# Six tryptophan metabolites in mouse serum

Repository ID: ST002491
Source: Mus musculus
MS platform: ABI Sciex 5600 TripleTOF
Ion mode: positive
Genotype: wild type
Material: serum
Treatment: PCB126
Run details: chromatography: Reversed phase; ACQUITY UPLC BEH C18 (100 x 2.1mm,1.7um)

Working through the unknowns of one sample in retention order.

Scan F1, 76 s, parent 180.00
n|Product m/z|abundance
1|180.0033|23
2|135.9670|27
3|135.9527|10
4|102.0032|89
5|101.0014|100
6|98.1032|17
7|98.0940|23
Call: Reads as inorganic or metal-containing ion. A better scan would help confirm this.

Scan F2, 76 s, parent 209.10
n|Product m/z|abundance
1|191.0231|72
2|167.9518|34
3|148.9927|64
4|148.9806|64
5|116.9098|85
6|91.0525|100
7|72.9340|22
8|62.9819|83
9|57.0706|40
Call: Reads as inorganic or metal-containing ion. A better scan would help confirm this.

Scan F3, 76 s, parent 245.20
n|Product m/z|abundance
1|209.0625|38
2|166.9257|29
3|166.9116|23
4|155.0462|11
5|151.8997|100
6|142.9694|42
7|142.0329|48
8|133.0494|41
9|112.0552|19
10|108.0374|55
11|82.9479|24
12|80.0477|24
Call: Reads as inorganic or metal-containing ion. A better scan would help confirm this.

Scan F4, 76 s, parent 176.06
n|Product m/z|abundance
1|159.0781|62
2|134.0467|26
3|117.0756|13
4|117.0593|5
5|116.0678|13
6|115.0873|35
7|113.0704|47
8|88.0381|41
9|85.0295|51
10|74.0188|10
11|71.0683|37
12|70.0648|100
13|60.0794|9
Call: Reads as inorganic or metal-containing ion. A better scan would help confirm this.

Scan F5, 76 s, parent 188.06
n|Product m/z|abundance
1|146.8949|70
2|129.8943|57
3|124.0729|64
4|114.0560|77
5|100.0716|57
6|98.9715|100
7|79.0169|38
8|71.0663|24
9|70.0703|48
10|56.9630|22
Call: Reads as inorganic or metal-containing ion. A better scan would help confirm this.

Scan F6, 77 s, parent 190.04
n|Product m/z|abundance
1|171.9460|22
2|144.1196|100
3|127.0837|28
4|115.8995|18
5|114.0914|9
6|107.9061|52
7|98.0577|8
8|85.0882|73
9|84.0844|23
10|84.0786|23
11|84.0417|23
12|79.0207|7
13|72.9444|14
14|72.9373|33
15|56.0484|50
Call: Reads as inorganic or metal-containing ion. A better scan would help confirm this.

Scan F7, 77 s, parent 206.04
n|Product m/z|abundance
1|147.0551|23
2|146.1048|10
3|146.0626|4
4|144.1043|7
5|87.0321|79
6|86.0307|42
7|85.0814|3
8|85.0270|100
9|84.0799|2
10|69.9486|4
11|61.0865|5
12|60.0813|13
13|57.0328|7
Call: Reads as inorganic or metal-containing ion. A better scan would help confirm this. The spectrum may be mixed.

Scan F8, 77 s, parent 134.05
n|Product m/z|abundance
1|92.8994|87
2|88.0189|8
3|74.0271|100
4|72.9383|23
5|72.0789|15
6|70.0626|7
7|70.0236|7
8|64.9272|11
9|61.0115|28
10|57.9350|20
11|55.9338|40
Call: Reads as inorganic or metal-containing ion. A better scan would help confirm this.

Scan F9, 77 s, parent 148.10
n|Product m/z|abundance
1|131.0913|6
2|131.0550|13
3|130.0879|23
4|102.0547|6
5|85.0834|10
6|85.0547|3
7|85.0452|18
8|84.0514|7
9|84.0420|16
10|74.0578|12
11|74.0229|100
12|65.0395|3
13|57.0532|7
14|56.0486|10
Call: Reads as inorganic or metal-containing ion. A better scan would help confirm this.

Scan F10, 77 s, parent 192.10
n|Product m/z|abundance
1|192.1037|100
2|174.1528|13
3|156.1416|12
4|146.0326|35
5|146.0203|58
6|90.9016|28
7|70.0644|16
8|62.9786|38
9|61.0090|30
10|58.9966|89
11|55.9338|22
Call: Reads as inorganic or metal-containing ion. A better scan would help confirm this.

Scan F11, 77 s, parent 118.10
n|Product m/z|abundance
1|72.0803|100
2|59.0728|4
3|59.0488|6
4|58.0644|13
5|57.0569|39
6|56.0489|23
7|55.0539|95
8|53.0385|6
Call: No confident formula. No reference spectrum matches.

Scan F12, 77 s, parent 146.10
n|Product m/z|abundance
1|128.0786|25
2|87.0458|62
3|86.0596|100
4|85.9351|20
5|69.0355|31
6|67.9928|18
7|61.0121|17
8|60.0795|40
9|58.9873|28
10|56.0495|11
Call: Reads as inorganic or metal-containing ion. A better scan would help confirm this.

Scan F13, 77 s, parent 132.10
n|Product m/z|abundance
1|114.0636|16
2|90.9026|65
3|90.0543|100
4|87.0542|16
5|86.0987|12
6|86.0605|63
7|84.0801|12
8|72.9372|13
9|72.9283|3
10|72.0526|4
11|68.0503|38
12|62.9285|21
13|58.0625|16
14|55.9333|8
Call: No confident formula. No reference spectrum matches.

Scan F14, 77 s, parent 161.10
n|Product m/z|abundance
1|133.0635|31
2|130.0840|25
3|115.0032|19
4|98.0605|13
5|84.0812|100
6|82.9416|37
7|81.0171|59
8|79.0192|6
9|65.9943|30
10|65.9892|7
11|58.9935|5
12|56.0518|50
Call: Reads as inorganic or metal-containing ion. A better scan would help confirm this.

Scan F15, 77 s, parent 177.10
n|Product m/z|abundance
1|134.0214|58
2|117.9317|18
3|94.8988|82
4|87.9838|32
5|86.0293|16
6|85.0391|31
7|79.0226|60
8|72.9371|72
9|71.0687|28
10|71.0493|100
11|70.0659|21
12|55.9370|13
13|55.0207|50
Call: Reads as inorganic or metal-containing ion. A better scan would help confirm this.

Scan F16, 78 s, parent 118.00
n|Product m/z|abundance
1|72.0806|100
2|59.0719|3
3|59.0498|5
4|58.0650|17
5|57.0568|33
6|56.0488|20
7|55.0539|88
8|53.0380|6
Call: Reads as inorganic or metal-containing ion. A better scan would help confirm this.

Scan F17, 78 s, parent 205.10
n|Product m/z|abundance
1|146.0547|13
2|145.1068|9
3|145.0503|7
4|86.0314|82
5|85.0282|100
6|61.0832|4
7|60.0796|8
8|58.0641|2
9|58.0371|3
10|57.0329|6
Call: Reads as inorganic or metal-containing ion. A better scan would help confirm this.

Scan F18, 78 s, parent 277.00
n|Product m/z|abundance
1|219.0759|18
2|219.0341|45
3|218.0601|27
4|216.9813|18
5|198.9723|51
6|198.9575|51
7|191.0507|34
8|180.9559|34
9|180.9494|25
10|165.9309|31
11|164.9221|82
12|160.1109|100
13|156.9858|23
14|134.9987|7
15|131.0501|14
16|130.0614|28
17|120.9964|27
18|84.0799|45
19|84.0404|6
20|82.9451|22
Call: Reads as inorganic or metal-containing ion. A better scan would help confirm this.

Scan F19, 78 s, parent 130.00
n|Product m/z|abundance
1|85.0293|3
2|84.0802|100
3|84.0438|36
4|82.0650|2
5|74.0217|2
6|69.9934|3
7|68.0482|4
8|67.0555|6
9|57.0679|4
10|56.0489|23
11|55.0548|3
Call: Reads as inorganic or metal-containing ion. A better scan would help confirm this.
